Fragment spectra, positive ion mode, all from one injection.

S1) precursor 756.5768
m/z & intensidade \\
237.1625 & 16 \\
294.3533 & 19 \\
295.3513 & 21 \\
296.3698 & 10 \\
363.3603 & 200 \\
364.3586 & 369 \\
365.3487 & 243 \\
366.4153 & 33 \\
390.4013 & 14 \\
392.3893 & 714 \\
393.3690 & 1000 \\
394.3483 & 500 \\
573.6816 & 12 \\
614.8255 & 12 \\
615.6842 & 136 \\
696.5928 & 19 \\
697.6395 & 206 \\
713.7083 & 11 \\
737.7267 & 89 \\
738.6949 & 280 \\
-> Best ion formula, uncertain: C43H81NO7P+. The selected precursor is its M+2 isotope peak. Eluted at 59.3 min.

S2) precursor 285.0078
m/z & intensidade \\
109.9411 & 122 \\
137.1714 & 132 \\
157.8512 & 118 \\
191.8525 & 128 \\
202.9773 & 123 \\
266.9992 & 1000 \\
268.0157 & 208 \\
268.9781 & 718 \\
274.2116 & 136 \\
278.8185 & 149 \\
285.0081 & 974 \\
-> Likely siloxane background ion. Eluted at 58.7 min.

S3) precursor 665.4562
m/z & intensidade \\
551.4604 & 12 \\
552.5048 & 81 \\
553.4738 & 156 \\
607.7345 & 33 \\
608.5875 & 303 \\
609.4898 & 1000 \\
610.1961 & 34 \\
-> Best ion formula, uncertain: C42H64O4P+. The selected precursor is its M+2 isotope peak. Eluted at 58.8 min.

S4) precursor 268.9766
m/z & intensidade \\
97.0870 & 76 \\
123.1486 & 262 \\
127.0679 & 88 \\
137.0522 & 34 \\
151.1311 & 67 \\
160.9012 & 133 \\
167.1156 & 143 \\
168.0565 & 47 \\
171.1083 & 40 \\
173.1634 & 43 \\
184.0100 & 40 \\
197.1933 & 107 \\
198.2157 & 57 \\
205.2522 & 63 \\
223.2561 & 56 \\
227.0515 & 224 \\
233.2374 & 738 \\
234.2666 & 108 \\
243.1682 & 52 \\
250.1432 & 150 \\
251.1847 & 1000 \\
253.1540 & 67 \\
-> Likely inorganic or metal-containing ion. A better scan would help confirm this. Eluted at 58.7 min.

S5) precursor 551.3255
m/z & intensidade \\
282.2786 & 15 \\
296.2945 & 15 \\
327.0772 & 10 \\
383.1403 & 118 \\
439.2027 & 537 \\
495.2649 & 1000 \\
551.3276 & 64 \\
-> [M+H]+ of C34H47O4P; best candidate, uncertain: bis(2,4-ditert-butylphenyl) phenyl phosphate, CC(C)(C)c1ccc(OP(=O)(Oc2ccccc2)Oc2ccc(C(C)(C)C)cc2C(C)(C)C)c(C(C)(C)C)c1. Likely class: Organic phosphoric acids and derivatives. Eluted at 58.8 min.
Structure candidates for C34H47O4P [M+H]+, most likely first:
  0.54 bis(2,4-ditert-butylphenyl) phenyl phosphate, CC(C)(C)c1ccc(OP(=O)(Oc2ccccc2)Oc2ccc(C(C)(C)C)cc2C(C)(C)C)c(C(C)(C)C)c1
  0.46 none of these
Fragment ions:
  383.1403 C22H24O4P+
  439.2027 C26H32O4P+
  495.2649 C30H40O4P+ (C4H8 lost)
  551.3276 precursor

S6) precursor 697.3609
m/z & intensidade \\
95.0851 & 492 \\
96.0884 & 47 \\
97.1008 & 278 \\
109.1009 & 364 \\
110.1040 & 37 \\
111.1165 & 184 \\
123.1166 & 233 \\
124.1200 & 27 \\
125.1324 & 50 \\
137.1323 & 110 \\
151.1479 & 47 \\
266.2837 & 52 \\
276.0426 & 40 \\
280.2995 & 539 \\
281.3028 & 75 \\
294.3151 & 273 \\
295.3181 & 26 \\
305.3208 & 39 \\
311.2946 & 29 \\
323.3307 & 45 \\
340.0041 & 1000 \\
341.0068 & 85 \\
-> By mass alone: 137.1323 C10H17+, 125.1324 C9H17+, 123.1166 C9H15+, 111.1165 C8H15+, 109.1009 C8H13+, 97.1008 C7H13+, 95.0851 C7H11+. Eluted at 59.3 min.

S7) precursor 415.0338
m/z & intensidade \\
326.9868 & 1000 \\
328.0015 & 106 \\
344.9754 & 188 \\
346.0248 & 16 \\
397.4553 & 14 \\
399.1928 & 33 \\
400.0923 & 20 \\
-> Likely inorganic or metal-containing ion. Eluted at 58.8 min.

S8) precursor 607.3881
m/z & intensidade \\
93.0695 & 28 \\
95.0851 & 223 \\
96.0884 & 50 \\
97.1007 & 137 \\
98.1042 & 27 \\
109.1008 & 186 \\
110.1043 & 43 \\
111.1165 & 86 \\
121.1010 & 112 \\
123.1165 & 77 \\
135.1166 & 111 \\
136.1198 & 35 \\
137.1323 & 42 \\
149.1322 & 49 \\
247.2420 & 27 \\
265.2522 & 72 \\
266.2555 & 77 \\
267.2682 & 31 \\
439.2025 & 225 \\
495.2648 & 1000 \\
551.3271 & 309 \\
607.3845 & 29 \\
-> C38H56O4P+; most likely C38H55O4P as [M+H]+. No structure assigned. Eluted at 58.8 min.
Structure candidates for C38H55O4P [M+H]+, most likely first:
  0.15 CC(C)(C)c1ccc(OP(=O)(Oc2ccc(C(C)(C)C)cc2C(C)(C)C)Oc2ccc(C(C)(C)C)cc2C(C)(C)C)cc1 (in silico)
  0.06 (2-tert-butylphenyl) bis(2,4-ditert-butylphenyl) phosphate, CC(C)(C)c1ccc(OP(=O)(Oc2ccccc2C(C)(C)C)Oc2ccc(C(C)(C)C)cc2C(C)(C)C)c(C(C)(C)C)c1
  0.79 none of these
Fragment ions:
  95.0851 C7H11+
  97.1007 C7H13+
  109.1008 C8H13+
  111.1165 C8H15+
  121.1010 C9H13+
  123.1165 C9H15+
  135.1166 C10H15+
  137.1323 C10H17+
  149.1322 C11H17+
  265.2522 C18H33O+
  439.2025 C26H32O4P+
  495.2648 C30H40O4P+
  551.3271 C34H48O4P+ (C4H8 lost)
  607.3845 precursor

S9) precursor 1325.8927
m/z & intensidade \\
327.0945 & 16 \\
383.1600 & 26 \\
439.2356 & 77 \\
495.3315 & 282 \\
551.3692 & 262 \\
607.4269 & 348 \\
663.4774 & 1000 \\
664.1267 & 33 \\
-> Best ion formula, uncertain: C84H127O8P2+. Another ion of the same compound would help confirm this. Some main peaks are unassigned, so the spectrum may be mixed. Eluted at 58.9 min.

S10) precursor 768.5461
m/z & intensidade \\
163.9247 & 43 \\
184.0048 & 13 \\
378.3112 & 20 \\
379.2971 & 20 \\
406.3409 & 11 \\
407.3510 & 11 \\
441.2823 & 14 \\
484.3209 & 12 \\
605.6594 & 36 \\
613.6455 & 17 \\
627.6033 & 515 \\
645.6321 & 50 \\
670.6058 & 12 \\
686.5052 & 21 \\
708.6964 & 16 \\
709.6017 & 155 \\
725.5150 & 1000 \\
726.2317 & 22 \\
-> Ion formula C41H80NNaO8P+; adduct and structure open. A better scan would help confirm this. Eluted at 58.9 min.

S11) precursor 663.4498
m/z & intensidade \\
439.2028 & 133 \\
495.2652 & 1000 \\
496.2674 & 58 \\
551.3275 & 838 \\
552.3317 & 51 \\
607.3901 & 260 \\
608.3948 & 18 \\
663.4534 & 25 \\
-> Likely Tris(2,4-di-tert-butylphenyl)phosphate, CC(C)(C)c1ccc(OP(=O)(Oc2ccc(C(C)(C)C)cc2C(C)(C)C)Oc2ccc(C(C)(C)C)cc2C(C)(C)C)c(C(C)(C)C)c1 (C42H63O4P, [M+H]+). Likely class: Organic phosphoric acids and derivatives. Eluted at 58.7 min.
Structure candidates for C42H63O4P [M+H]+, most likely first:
  0.82 Tris(2,4-di-tert-butylphenyl)phosphate, CC(C)(C)c1ccc(OP(=O)(Oc2ccc(C(C)(C)C)cc2C(C)(C)C)Oc2ccc(C(C)(C)C)cc2C(C)(C)C)c(C(C)(C)C)c1
  0.18 none of these
Fragment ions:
  439.2028 C26H32O4P+
  495.2652 C30H40O4P+
  551.3275 C34H48O4P+
  607.3901 C38H56O4P+ (C4H8 lost)
  663.4534 precursor

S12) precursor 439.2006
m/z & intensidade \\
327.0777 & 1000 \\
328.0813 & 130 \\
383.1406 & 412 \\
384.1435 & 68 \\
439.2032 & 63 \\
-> C26H32O4P+; most likely C26H31O4P as [M+H]+. No structure assigned. Eluted at 59.0 min.
Structure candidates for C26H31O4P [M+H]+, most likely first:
  0.30 bis(4-tert-butylphenyl) phenyl phosphate, CC(C)(C)c1ccc(OP(=O)(Oc2ccccc2)Oc2ccc(C(C)(C)C)cc2)cc1
  0.12 bis(2-tert-butylphenyl) phenyl phosphate, CC(C)(C)c1ccccc1OP(=O)(Oc1ccccc1)Oc1ccccc1C(C)(C)C
  0.03 (2,4-ditert-butylphenyl) diphenyl phosphate, CC(C)(C)c1ccc(OP(=O)(Oc2ccccc2)Oc2ccccc2)c(C(C)(C)C)c1
  0.55 none of these
Fragment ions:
  327.0777 C18H16O4P+
  383.1406 C22H24O4P+ (C4H8 lost)
  439.2032 precursor

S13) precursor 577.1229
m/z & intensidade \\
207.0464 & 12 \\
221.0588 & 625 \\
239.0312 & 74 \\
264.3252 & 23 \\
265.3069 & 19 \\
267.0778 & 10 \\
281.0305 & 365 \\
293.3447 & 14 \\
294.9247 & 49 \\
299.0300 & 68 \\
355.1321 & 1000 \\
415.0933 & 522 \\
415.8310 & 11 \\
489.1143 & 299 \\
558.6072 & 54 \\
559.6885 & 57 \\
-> Likely siloxane background ion. A better scan would help confirm this. Eluted at 58.6 min.

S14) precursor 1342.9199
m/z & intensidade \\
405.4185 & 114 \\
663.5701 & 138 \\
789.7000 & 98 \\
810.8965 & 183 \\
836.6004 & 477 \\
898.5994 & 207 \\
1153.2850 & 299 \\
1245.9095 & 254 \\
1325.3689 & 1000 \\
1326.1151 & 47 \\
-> Ion formula C84H130NO8P2+; adduct and structure open. Another ion of the same compound would help confirm this. Some main peaks are unassigned, so the spectrum may be mixed. Eluted at 58.8 min.

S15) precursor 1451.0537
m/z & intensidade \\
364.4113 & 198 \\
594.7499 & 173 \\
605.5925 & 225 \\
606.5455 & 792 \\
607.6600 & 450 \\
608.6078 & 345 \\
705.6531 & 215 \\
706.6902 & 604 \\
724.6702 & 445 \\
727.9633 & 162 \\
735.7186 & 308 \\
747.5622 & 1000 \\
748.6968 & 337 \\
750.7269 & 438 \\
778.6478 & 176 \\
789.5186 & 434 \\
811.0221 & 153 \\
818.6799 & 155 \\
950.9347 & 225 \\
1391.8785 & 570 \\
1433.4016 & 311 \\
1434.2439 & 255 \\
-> Best ion formula, uncertain: C79H154NO17P2+. A better scan would help confirm this. Some main peaks are unassigned, so the spectrum may be mixed. Eluted at 59.0 min.

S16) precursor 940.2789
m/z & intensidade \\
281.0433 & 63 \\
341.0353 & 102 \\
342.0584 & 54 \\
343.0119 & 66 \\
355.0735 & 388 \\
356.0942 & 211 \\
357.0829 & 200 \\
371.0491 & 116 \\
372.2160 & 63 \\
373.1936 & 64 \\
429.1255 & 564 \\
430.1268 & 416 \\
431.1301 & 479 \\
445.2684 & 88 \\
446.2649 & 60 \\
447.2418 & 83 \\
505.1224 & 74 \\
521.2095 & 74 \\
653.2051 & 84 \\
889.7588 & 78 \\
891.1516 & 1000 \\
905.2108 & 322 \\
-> Likely siloxane background ion. A better scan would help confirm this. Eluted at 58.6 min.

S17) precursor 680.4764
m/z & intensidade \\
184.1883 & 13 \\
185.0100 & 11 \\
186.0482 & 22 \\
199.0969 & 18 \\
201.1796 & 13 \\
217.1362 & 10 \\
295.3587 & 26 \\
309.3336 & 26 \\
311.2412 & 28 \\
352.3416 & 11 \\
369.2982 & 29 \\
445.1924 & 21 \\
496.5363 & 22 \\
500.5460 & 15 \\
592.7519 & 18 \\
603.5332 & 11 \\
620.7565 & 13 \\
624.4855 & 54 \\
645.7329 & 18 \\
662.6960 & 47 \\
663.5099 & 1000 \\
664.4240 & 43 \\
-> Best ion formula, uncertain: C42H67NO4P+. Another ion of the same compound would help confirm this. Some main peaks are unassigned, so the spectrum may be mixed. Eluted at 58.8 min.

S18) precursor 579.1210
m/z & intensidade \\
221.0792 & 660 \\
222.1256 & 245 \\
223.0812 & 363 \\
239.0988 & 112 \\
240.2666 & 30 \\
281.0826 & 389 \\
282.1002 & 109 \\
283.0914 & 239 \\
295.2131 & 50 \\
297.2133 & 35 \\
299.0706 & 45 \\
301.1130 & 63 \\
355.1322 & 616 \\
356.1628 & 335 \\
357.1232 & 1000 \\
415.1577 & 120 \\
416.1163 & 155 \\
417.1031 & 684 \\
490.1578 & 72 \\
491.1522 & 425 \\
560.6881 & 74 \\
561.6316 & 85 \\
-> Likely siloxane background ion. A better scan would help confirm this. Eluted at 58.7 min.

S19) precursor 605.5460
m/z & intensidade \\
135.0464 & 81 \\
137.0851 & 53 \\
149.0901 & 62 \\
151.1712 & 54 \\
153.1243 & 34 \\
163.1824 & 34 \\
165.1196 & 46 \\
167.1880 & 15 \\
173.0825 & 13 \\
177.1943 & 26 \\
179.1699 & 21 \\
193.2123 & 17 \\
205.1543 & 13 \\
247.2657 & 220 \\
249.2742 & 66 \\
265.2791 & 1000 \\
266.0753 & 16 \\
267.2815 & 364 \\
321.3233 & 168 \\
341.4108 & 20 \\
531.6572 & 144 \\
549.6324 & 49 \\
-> Ion formula C39H73O4+; adduct and structure open. A better scan would help confirm this. Eluted at 58.9 min.

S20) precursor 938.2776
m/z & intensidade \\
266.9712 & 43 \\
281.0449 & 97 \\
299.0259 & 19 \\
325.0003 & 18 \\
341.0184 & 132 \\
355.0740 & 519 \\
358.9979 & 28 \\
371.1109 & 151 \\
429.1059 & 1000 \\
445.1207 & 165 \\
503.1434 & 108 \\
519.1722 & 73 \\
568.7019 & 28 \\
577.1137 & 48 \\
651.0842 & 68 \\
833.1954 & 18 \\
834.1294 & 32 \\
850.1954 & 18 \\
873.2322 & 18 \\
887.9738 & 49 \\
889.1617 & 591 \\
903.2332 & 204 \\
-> Likely siloxane background ion. A better scan would help confirm this. Eluted at 58.5 min.

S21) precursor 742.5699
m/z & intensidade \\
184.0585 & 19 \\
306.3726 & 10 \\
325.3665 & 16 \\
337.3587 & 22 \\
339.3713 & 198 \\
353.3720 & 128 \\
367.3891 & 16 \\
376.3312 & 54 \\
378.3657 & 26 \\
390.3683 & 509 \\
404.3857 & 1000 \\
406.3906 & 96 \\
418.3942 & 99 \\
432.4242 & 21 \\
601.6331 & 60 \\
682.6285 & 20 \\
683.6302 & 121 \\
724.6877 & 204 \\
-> Best ion formula, uncertain: C42H81NO7P+. A better scan would help confirm this. Some main peaks are unassigned, so the spectrum may be mixed. Eluted at 59.3 min.

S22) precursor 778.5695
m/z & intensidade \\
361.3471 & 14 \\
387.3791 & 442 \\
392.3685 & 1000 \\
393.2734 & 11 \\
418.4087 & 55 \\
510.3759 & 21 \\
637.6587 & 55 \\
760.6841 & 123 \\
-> Ion formula C45H81NO7P+; adduct and structure open. A better scan would help confirm this. Eluted at 58.6 min.

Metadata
Sample origin: Homo sapiens
Instrument: LTQ Orbitrap Velos
Study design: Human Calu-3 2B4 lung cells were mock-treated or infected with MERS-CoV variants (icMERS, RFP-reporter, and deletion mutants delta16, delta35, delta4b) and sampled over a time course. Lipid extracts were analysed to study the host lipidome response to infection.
Material: Calu-3 2B4 cells
Time: 24 hours
Method: lipidomics, positive mode
Treatment: mock infection
Dataset: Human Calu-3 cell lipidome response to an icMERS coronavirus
